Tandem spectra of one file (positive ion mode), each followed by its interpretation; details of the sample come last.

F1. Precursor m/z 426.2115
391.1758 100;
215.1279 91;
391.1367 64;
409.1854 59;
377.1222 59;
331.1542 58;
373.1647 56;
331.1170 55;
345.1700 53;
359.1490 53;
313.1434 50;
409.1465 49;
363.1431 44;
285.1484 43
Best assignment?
Peaks explained: 409.1854 C21H29O8+, 391.1758 C21H27O7+, 215.1279 C11H19O4+. Best ion formula, uncertain: C21H32NO8+. Estimated probability 0.87. Retention time: 6.3 min.

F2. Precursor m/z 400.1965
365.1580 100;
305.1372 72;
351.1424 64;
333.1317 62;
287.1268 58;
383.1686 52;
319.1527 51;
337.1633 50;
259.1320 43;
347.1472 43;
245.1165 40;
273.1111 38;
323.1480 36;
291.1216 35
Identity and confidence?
Composition C19H30NO8+; not identified further. A better scan would help confirm this. Retention time: 6.4 min.

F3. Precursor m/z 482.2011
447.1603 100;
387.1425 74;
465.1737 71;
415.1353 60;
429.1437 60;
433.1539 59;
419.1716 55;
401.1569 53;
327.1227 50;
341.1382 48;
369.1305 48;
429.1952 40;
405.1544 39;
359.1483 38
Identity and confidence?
Main product ions: 419.1716 C22H27O8+, 405.1544 C21H25O8+, 341.1382 C20H21O5+. Ion C23H32NO10+, likely [M+NH4]+ of C23H28O10; structure open. Retention time: 5.9 min.

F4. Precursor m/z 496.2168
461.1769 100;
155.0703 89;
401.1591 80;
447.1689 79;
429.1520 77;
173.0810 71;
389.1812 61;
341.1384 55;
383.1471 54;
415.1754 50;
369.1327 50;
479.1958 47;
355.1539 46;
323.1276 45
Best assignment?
Composition C24H34NO10+; not identified further. Retention time: 6.6 min.

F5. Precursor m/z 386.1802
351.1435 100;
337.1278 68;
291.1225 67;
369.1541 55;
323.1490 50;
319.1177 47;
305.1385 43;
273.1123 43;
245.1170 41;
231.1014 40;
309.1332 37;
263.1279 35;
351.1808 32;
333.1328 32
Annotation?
Ion C18H28NO8+, likely [M+NH4]+ of C18H24O8; structure open. Estimated probability 0.99. Retention time: 6.1 min.

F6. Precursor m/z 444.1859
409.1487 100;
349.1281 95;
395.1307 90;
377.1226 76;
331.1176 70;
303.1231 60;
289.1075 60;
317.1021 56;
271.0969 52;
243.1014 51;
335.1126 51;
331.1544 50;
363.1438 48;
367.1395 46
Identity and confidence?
Ion C20H30NO10+, likely [M+NH4]+ of C20H26O10; structure open. Estimated probability 0.94. Retention time: 6.1 min.

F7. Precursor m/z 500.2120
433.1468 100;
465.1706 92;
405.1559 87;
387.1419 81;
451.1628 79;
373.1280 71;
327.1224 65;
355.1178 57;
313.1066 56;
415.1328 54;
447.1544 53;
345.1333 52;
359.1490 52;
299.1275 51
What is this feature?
Ion C23H34NO11+, likely [M+NH4]+ of C23H30O11; structure open. Retention time: 6.3 min.

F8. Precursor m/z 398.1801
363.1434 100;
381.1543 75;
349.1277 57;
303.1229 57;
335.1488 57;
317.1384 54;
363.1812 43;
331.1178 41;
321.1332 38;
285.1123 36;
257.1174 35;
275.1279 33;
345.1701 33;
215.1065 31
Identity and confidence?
Ion C19H28NO8+, likely [M+NH4]+ of C19H24O8; structure open. Estimated probability 0.99. Retention time: 6.1 min.

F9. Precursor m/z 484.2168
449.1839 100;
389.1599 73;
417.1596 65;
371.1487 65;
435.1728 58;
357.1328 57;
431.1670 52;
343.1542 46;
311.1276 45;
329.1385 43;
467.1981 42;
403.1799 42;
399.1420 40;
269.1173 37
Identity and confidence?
Composition C23H34NO10+; not identified further. Retention time: 6.3 min.

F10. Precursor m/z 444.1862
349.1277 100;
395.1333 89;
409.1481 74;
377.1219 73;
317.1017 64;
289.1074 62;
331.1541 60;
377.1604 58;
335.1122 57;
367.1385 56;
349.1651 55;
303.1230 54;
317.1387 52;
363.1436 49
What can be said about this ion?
Ion C20H30NO10+, likely [M+NH4]+ of C20H26O10; structure open. Estimated probability 0.97. Retention time: 6.6 min.

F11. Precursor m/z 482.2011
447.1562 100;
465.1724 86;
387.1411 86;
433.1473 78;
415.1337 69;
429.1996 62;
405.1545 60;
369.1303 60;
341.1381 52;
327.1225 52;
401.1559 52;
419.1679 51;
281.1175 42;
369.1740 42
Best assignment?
Composition C23H32NO10+; not identified further. Retention time: 6.3 min.

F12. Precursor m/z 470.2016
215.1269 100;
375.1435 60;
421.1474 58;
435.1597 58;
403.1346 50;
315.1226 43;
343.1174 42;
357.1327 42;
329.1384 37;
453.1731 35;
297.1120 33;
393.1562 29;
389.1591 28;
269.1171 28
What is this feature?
Composition C22H32NO10+; not identified further. Retention time: 6.5 min.

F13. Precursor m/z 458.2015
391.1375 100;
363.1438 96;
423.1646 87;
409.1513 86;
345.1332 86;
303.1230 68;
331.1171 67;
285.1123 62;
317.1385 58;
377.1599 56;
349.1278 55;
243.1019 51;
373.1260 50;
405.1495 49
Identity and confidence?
Fragments: 423.1646 C21H27O9+, 409.1513 C20H25O9+, 363.1438 C19H23O7+. Ion C21H32NO10+, likely [M+NH4]+ of C21H28O10; structure open. Estimated probability 0.98. Retention time: 6.2 min.

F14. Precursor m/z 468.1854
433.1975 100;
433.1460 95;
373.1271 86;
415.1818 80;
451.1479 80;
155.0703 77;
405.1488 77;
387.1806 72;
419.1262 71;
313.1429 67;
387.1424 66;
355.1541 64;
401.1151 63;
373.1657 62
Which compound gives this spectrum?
Best ion formula, uncertain: C22H30NO10+. Retention time: 5.9 min.

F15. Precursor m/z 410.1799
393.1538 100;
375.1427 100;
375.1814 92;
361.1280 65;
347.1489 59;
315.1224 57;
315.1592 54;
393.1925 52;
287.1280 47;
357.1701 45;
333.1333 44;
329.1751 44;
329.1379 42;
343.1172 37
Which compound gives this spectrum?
Ion C20H28NO8+, likely [M+NH4]+ of C20H24O8; structure open. Retention time: 6.5 min.

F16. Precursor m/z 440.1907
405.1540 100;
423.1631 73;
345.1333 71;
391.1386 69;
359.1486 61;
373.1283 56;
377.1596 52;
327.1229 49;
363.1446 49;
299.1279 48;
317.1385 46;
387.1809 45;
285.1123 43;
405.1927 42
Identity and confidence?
Assigned ions: 391.1386 C20H23O8+, 377.1596 C20H25O7+, 373.1283 C20H21O7+, 345.1333 C19H21O6+. Ion C21H30NO9+, likely [M+NH4]+ of C21H26O9; structure open. Estimated probability 0.98. Retention time: 6.1 min.

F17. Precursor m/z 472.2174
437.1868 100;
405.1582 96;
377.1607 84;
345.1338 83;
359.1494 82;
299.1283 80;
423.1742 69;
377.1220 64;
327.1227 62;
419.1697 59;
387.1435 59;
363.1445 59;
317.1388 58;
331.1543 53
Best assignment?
Ion C22H34NO10+, likely [M+NH4]+ of C22H30O10; structure open. Retention time: 6.5 min.

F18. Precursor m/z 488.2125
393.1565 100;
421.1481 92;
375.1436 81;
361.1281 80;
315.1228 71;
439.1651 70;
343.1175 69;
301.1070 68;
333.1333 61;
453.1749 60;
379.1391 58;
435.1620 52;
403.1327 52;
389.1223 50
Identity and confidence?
Main product ions: 393.1565 C20H25O8+, 375.1436 C20H23O7+, 361.1281 C19H21O7+. Best ion formula, uncertain: C22H34NO11+. Retention time: 6.5 min.

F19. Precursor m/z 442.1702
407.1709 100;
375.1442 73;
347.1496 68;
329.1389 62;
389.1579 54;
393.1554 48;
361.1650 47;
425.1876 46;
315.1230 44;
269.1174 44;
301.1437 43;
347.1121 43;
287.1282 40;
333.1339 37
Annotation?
Ion C20H28NO10+, likely [M+NH4]+ of C20H24O10; structure open. Estimated probability 0.98. Retention time: 6.1 min.

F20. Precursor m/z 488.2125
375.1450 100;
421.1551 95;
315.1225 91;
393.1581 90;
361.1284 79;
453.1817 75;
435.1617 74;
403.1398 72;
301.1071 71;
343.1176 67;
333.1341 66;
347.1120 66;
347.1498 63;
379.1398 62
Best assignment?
Ion C22H34NO11+, likely [M+NH4]+ of C22H30O11; structure open. Retention time: 5.9 min.

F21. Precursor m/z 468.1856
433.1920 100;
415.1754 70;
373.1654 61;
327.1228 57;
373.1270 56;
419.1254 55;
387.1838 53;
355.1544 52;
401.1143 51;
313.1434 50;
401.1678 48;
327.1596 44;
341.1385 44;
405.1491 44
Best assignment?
Fragment formulas: 373.1654 C21H25O6+, 355.1544 C21H23O5+, 327.1228 C19H19O5+. Composition C22H30NO10+; not identified further. Retention time: 6.4 min.

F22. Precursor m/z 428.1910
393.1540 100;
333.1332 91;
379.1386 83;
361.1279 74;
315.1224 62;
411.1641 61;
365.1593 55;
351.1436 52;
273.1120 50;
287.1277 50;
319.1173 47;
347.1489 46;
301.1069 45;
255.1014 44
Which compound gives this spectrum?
Main product ions: 379.1386 C19H23O8+, 333.1332 C18H21O6+. Ion C20H30NO9+, likely [M+NH4]+ of C20H26O9; structure open. Estimated probability 0.95. Retention time: 6.3 min.

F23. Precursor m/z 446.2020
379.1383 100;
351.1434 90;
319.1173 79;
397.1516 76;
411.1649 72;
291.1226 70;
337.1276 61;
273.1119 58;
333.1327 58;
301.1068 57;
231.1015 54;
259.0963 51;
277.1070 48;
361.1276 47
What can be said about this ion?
Fragments: 411.1649 C20H27O9+, 397.1516 C19H25O9+, 301.1068 C17H17O5+, 231.1015 C14H15O3+. Ion C20H32NO10+, likely [M+NH4]+ of C20H28O10; structure open. Retention time: 6.6 min.

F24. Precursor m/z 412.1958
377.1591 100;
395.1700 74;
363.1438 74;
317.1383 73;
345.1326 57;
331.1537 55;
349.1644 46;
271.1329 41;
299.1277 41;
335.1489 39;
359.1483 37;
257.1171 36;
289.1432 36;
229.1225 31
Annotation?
Peaks explained: 395.1700 C20H27O8+, 363.1438 C19H23O7+, 317.1383 C18H21O5+. Ion C20H30NO8+, likely [M+NH4]+ of C20H26O8; structure open. Estimated probability 0.97. Retention time: 6.6 min.

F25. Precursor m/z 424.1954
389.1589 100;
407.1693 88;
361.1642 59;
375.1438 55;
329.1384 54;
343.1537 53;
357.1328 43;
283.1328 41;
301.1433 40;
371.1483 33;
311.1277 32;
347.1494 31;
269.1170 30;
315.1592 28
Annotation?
Ion C21H30NO8+, likely [M+NH4]+ of C21H26O8; structure open. Estimated probability 0.96. Retention time: 6.5 min.

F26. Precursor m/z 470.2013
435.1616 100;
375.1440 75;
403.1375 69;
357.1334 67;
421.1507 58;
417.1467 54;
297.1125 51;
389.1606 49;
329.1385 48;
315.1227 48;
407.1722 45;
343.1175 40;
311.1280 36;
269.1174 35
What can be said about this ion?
Main product ions: 421.1507 C21H25O9+, 389.1606 C21H25O7+, 375.1440 C20H23O7+, 357.1334 C20H21O6+. Ion C22H32NO10+, likely [M+NH4]+ of C22H28O10; structure open. Estimated probability 0.98. Retention time: 6.1 min.

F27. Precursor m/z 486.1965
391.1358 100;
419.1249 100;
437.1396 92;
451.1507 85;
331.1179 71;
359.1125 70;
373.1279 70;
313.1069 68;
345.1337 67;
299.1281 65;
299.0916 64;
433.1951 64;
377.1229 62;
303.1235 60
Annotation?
Peaks explained: 377.1229 C19H21O8+, 373.1279 C20H21O7+, 359.1125 C19H19O7+, 345.1337 C19H21O6+. Composition C22H32NO11+; not identified further. Estimated probability 0.99. Retention time: 6.2 min.

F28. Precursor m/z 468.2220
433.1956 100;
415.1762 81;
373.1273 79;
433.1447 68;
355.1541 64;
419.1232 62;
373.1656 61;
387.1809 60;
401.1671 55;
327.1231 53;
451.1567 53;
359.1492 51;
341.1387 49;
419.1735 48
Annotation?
Composition C23H34NO9+; not identified further. Retention time: 6.4 min.

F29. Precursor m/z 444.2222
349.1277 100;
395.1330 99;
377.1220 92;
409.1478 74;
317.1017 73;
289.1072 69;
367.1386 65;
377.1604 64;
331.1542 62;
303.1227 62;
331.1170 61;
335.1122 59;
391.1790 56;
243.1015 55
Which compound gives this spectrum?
Composition C21H34NO9+; not identified further. Another ion of the same compound would help confirm this. Retention time: 6.5 min.

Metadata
Source given for the study: environmental samples
Mass spectrometer: Q Exactive
This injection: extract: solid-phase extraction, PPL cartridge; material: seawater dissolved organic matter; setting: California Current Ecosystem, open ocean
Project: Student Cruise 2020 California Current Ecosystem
